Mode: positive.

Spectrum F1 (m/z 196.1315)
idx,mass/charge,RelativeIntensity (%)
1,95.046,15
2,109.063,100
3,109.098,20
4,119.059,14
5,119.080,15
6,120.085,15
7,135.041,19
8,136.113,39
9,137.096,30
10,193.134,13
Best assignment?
Ion formula C11H18NO2+; adduct and structure open. A better scan would help confirm this. Much of the strong signal is not assigned to this ion. tR 3.0 min.

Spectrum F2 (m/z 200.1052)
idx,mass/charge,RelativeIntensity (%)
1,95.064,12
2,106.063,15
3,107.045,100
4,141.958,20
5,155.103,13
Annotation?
Tentative composition C13H14NO+. A better scan would help confirm this. Much of the strong signal is not assigned to this ion. tR 3.4 min.

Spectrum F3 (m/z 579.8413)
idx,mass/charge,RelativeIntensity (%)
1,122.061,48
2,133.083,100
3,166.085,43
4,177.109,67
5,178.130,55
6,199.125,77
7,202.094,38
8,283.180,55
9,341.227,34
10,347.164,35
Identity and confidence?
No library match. Formula: undetermined. By mass alone: 122.061 C7H8NO+. tR 3.8 min.

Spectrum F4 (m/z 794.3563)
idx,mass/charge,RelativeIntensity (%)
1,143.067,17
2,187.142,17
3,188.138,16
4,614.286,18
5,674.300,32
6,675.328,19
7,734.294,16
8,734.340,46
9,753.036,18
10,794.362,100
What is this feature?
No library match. Formula: undetermined. Mass differences fit C2H4O2 to 734.340. tR 5.8 min.

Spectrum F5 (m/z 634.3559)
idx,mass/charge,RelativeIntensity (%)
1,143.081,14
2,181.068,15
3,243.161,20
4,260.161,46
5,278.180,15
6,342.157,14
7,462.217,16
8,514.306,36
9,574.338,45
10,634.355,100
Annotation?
Tentative composition C30H48N7O8+. The call may need more than this one scan. Estimated probability 0.64. tR 7.0 min.
Annotated peaks: m/z 143.081 C6H11N2O2+; m/z 243.161 C14H19N4+; m/z 278.180 C10H24N5O4+; m/z 514.306 C27H40N5O5+; m/z 574.338 C28H44N7O6+; m/z 634.355 precursor

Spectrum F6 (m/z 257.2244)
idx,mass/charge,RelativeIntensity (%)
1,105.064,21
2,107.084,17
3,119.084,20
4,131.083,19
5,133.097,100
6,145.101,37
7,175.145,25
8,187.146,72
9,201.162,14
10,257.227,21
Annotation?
Tentative composition C19H29+. Possibly formed in the source. Much of the strong signal is not assigned to this ion. tR 7.1 min.

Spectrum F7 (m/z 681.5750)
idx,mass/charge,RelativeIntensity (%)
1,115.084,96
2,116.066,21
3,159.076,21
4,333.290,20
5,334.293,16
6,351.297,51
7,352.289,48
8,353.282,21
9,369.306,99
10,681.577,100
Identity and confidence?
Tentative composition C40H77N2O6+. tR 7.4 min.

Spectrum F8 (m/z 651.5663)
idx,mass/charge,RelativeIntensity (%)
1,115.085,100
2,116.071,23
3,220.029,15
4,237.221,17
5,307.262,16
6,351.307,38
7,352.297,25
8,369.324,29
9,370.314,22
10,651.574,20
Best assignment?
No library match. Formula: undetermined. By mass alone: 116.071 C5H10NO2+, 115.085 C5H11N2O+. tR 7.4 min.

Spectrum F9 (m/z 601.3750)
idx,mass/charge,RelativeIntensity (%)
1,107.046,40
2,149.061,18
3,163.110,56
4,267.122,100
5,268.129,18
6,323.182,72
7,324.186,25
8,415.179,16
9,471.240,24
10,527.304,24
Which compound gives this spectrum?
C35H53O8+; most likely C35H52O8 as [M+H]+. No structure assigned. Likely class: Benzene and substituted derivatives. Estimated probability 0.73. tR 7.5 min.
Candidates for C35H52O8 [M+H]+, with the chance of each: CC(C)(C)c1cc(CCC(=O)OCC(CO)(CO)COC(=O)CCc2cc(C(C)(C)C)c(O)c(C(C)(C)C)c2)ccc1O (in silico), p=12%; other, p=88%
Annotated peaks: m/z 149.061 C9H9O2+; m/z 267.122 C14H19O5+; m/z 323.182 C25H23+; m/z 471.240 C27H35O7+; m/z 527.304 C31H43O7+

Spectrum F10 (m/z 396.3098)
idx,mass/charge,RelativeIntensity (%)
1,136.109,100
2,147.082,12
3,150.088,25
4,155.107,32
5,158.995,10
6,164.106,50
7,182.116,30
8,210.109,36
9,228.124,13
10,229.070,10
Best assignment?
Tentative composition C23H42NO4+. This ion alone may not settle the call. Much of the strong signal is not assigned to this ion. tR 7.6 min.

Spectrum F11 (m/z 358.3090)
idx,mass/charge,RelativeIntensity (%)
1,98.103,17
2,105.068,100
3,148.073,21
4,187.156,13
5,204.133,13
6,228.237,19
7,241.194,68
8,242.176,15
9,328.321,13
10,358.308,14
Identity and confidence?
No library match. Formula: undetermined. tR 7.8 min.

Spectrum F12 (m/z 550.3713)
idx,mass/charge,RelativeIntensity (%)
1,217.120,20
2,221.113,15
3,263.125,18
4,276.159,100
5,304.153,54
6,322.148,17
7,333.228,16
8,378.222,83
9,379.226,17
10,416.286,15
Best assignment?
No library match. Formula: undetermined. tR 7.8 min.

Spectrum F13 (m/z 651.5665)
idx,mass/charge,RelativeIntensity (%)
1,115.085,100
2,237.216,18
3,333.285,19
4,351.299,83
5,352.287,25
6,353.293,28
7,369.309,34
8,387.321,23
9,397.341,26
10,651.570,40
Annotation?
Tentative composition C39H75N2O5+. A better scan would help confirm this. Estimated probability 0.79. tR 7.9 min.
Candidates for C39H74N2O5 [M+H]+, with the chance of each: CCCCCCCCC=CCCCCCCCC(=O)OC(CCCCCCCC)CCCCCCC(=O)NC(CCCN)C(=O)O, p=15%; other, p=85%
Annotated peaks: m/z 115.085 C5H11N2O+; m/z 351.299 C21H39N2O2+; m/z 353.293 C24H37N2+; m/z 369.309 C21H41N2O3+; m/z 387.321 C21H43N2O4+; m/z 397.341 C23H45N2O3+; m/z 651.570 precursor

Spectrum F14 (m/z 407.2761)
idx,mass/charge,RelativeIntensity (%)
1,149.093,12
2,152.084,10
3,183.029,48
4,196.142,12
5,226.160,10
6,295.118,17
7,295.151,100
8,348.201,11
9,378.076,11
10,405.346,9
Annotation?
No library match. Formula: undetermined. Mass differences fit C3H9N to 348.201. tR 8.0 min.

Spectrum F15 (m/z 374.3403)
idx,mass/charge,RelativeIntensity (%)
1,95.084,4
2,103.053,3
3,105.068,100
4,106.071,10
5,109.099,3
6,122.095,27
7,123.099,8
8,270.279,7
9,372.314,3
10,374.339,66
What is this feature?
Tentative composition C23H45NNaO+. This ion alone may not settle the call. Estimated probability 0.56. tR 8.3 min.
Annotated peaks: m/z 122.095 C6H13NNa+; m/z 270.279 C17H36NO+

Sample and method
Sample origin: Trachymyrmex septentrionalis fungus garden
Acquired on: maXis
Study design: Fungus garden extracts from Trachymyrmex septentrionalis ant colonies were profiled by LC-MS/MS to test an ion identity networking workflow. The design is observational across colonies, with methanol blanks and a standard mix.
Method: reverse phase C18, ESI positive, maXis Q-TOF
Material: fungus garden
Latitude and longitude as deposited: 34.58 N, 78.45 W
Extract: dichloromethane-methanol 2:1
Project: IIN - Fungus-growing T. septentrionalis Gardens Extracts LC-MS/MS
